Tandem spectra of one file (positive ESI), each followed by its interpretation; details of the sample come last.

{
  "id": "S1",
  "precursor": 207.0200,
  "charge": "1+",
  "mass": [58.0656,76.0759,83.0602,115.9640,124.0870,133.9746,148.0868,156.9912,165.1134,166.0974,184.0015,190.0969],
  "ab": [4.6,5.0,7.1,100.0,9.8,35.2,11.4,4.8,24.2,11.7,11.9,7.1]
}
Formula: undetermined. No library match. Eluted at 9.3 min.

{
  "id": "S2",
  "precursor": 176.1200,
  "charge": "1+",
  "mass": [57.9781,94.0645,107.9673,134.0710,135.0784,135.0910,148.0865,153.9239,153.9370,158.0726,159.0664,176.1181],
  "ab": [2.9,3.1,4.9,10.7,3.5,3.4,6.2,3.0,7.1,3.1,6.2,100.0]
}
Best ion formula, uncertain: C10H14N3+. Eluted at 9.3 min.

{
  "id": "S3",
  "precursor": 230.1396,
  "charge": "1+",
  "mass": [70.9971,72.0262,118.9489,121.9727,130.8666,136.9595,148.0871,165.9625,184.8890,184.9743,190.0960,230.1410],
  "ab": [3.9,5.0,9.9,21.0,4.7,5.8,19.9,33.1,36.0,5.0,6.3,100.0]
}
Best ion formula, uncertain: C12H16N5+. This ion alone may not settle the call. Eluted at 9.3 min.

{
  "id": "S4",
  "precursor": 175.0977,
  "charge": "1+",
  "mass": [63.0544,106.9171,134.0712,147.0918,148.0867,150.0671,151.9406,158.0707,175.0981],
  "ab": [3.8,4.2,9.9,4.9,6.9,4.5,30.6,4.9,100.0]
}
Ion formula C9H11N4+; adduct and structure open. Eluted at 9.3 min.

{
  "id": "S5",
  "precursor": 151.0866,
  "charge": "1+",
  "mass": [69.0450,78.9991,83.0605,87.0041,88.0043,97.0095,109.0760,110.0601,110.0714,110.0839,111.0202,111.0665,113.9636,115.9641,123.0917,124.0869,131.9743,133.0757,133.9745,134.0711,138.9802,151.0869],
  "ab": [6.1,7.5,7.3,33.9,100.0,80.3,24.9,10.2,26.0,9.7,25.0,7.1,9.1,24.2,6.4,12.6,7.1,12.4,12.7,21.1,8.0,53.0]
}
Likely formula C8H10N2O ([M+H]+, ion C8H11N2O+). Eluted at 9.3 min.

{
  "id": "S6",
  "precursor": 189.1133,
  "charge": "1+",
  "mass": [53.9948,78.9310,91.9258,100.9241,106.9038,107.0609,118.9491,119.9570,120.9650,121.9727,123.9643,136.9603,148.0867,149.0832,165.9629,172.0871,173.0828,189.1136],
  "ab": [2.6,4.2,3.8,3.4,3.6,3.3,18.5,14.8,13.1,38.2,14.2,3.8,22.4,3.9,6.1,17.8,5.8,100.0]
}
Likely inorganic or metal-containing ion. Confidence 0.80. Eluted at 9.4 min.

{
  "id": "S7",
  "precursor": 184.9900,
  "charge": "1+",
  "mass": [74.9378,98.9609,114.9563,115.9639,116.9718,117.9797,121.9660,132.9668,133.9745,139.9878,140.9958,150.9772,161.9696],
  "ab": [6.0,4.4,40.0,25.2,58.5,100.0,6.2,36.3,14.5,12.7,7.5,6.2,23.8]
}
Likely inorganic or metal-containing ion. Confidence 0.80. Eluted at 9.4 min.

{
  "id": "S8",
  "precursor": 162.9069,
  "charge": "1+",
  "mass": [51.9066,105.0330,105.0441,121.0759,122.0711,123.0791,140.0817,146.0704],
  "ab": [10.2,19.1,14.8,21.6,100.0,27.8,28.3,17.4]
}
Formula: undetermined. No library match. Eluted at 9.4 min.

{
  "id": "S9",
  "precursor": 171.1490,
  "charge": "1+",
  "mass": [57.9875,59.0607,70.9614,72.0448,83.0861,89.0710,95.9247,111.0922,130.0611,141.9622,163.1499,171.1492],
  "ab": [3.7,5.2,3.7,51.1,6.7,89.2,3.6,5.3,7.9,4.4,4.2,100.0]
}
Likely formula C9H18N2O ([M+H]+, ion C9H19N2O+). Confidence 0.89. Eluted at 9.4 min.
Peak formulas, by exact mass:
- 171.1492 C9H19N2O+ (precursor)
- 111.0922 C6H11N2+ loss of C3H8O
- 89.0710 C3H9N2O+ loss of C6H10
- 83.0861 C6H11+ loss of C3H8N2O
- 72.0448 C3H6NO+ loss of C6H13N
- 59.0607 C2H7N2+ loss of C7H12O
Possible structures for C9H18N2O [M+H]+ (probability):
- 3-Cyclohexyl-1,1-dimethylurea, CN(C)C(=O)NC1CCCCC1: 28%
- something else: 72%

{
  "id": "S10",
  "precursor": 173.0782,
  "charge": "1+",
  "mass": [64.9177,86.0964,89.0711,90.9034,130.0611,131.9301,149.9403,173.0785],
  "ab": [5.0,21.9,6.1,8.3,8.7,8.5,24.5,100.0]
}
Likely inorganic or metal-containing ion. This scan alone may not settle the call. Confidence 0.78. Eluted at 9.4 min.

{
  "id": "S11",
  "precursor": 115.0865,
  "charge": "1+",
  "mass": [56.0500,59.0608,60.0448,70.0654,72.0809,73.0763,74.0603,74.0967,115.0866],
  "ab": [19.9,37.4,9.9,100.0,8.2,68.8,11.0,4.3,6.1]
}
Likely formula C5H10N2O ([M+H]+, ion C5H11N2O+). Confidence 0.88. Eluted at 9.4 min.
Peak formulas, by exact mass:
- 115.0866 C5H11N2O+ (precursor)
- 74.0603 C3H8NO+ loss of C2H3N
- 73.0763 C3H9N2+ loss of C2H2O
- 72.0809 C4H10N+ loss of HNCO
- 70.0654 C4H8N+ loss of CH3NO
- 60.0448 C2H6NO+ loss of C3H5N
- 59.0608 C2H7N2+ loss of C3H4O
- 56.0500 C3H6N+ loss of C2H5NO

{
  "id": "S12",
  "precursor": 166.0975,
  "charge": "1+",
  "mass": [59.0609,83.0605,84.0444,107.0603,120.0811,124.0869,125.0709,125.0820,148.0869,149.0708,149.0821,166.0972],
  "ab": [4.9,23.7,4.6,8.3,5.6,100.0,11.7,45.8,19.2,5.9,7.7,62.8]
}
Likely formula C8H11N3O ([M+H]+, ion C8H12N3O+). Confidence 0.88. Eluted at 9.4 min.
Peak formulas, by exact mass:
- 166.0972 C8H12N3O+ (precursor)
- 149.0708 C8H9N2O+ loss of NH3
- 148.0869 C8H10N3+ loss of H2O
- 125.0709 C6H9N2O+ loss of C2H3N
- 124.0869 C6H10N3+ loss of C2H2O
- 107.0603 C6H7N2+ loss of C2H5NO
- 84.0444 C4H6NO+ loss of C4H6N2
- 83.0605 C4H7N2+ loss of C4H5NO
- 59.0609 C2H7N2+ loss of C6H5NO
Possible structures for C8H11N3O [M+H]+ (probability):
- N-(2,5-dimethylpyrimidin-4-yl)acetamide, CC(=O)Nc1nc(C)ncc1C (in silico): 9%
- CC(=O)Nc1cnc(C)nc1C (in silico): 4%
- CC(=O)Nc1nc(C)cnc1C (in silico): 4%
- something else: 83%

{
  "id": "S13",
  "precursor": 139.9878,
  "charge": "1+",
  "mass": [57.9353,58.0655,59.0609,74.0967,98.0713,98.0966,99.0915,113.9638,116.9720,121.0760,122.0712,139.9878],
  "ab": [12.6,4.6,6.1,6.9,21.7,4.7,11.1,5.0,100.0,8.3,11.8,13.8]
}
Likely nickel adduct ion: NiC4H6N2+. Confidence 0.60. Eluted at 9.5 min.

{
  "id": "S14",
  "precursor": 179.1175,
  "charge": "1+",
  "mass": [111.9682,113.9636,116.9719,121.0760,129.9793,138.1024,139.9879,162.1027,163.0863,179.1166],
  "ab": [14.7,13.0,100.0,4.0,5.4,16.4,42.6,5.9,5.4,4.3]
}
Low-mass fragments fit 138.1024 C7H12N3+. Formula: undetermined. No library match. Eluted at 9.6 min.

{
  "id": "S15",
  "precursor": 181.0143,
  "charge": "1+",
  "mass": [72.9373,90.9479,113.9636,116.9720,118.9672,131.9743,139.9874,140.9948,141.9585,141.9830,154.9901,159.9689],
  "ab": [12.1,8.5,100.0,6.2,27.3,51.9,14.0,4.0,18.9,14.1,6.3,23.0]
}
Likely inorganic or metal-containing ion. Confidence 0.80. Eluted at 9.6 min.

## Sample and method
Source: Homo sapiens
Acquired on: Q Exactive
Preparation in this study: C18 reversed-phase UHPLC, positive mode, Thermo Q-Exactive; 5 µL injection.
Time: 12:00
Method: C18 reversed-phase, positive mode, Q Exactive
Study: SEED - - part 1 Jan 2018
